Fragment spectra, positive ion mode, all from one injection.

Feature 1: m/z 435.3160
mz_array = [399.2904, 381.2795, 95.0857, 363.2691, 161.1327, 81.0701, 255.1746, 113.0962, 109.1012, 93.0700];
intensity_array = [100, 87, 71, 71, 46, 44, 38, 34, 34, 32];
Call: Low-mass fragments fit 161.1327 C12H17+, 109.1012 C8H13+, 95.0857 C7H11+, 93.0700 C7H9+, 81.0701 C6H9+. Eluted at 216 s.

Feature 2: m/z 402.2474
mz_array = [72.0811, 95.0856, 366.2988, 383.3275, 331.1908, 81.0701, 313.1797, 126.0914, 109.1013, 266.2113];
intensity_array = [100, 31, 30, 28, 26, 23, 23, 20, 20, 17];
ion = ["", "C7H11+", "", "", "C20H27O4+ (loss of H9NO3)", "C6H9+", "C20H25O3+ (loss of H11NO4)", "", "C8H13+", "C16H28NO2+"]
Call: Ion formula probably C20H36NO7+. A better scan would help confirm this. Eluted at 217 s.

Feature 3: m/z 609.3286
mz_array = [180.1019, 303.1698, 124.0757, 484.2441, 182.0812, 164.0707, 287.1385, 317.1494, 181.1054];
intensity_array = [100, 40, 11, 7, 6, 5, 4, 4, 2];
ion = ["C10H14NO2+", "C17H23N2O3+", "C7H10NO+", "C26H34N3O6+", "C9H12NO3+", "C9H10NO2+", "C16H19N2O3+", "", ""]
Call: Likely formula C33H44N4O7 ([M+H]+, ion C33H45N4O7+). Class: Tetrapyrroles and derivatives. Eluted at 217 s.
Candidates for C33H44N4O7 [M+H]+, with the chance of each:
CCC1=C(C)C(Cc2[nH]c(Cc3[nH]c(CC4NC(=O)C(C)=C4CCO)c(C)c3CCC(=O)O)c(CCC(=O)O)c2C)NC1=O, p=0.30
CC=C1C(=O)NC(Cc2[nH]c(Cc3[nH]c(=CC4NC(=O)C(C)C4CC)c(=CO)c3CCC(=O)O)c(CCC(=O)O)c2C)C1C, p=0.04
CCC1C(=O)NC(Cc2[nH]c(Cc3[nH]c(C=C4NC(=O)C(C)C4CC)c(C)c3CCC(=O)O)c(CCC(=O)O)c2C)C1=CO, p=0.04
not listed, p=0.62

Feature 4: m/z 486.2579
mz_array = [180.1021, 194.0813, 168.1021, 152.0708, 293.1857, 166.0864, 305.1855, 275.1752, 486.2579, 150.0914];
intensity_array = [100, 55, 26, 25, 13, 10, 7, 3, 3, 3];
ion = ["C10H14NO2+", "C10H12NO3+", "C9H14NO2+", "C8H10NO2+", "C16H25N2O3+", "C9H12NO2+", "C17H25N2O3+", "", "precursor", ""]
Call: Likely formula C26H35N3O6 ([M+H]+, ion C26H36N3O6+). Eluted at 218 s.
Candidates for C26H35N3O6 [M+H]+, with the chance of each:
CCC1C(=O)NC(Cc2[nH]c(Cc3[nH]c(C=O)c(C)c3CCC(=O)O)c(CCC(=O)O)c2C)C1C (in silico), p=0.12
not listed, p=0.88

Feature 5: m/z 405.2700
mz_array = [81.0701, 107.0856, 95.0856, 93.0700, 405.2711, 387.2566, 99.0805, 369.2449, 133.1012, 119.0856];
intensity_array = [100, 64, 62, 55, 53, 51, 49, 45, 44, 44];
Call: Low-mass fragments fit 119.0856 C9H11+, 107.0856 C8H11+, 95.0856 C7H11+, 93.0700 C7H9+, 81.0701 C6H9+. Eluted at 220 s.

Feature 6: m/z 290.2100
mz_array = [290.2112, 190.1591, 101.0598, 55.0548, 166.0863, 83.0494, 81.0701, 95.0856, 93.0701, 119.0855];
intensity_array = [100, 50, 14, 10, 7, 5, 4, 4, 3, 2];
ion = ["precursor", "C13H20N+", "C5H9O2+", "C4H7+", "C9H12NO2+", "C5H7O+", "C6H9+", "C7H11+", "C7H9+", "C9H11+"]
Call: Ion formula probably C18H28NO2+. Eluted at 221 s.

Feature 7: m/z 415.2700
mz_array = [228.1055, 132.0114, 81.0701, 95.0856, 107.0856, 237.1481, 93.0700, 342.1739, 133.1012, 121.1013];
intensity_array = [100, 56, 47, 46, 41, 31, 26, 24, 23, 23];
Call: Low-mass fragments fit 107.0856 C8H11+, 95.0856 C7H11+, 93.0700 C7H9+, 81.0701 C6H9+. Eluted at 221 s.

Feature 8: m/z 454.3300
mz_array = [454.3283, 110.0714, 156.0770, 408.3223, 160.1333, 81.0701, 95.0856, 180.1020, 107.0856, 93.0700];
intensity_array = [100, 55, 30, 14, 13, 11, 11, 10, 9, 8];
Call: Tentative formulas, best first: C24H44N3O5+, score 0.20. Low-mass fragments fit 107.0856 C8H11+, 95.0856 C7H11+, 93.0700 C7H9+, 81.0701 C6H9+. Eluted at 221 s.

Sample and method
Instrument: Q Exactive
Study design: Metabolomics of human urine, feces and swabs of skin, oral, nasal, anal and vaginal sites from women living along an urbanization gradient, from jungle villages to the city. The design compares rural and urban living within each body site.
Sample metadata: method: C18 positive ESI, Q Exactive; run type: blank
Data set: Amerindians UrbanizationGradient
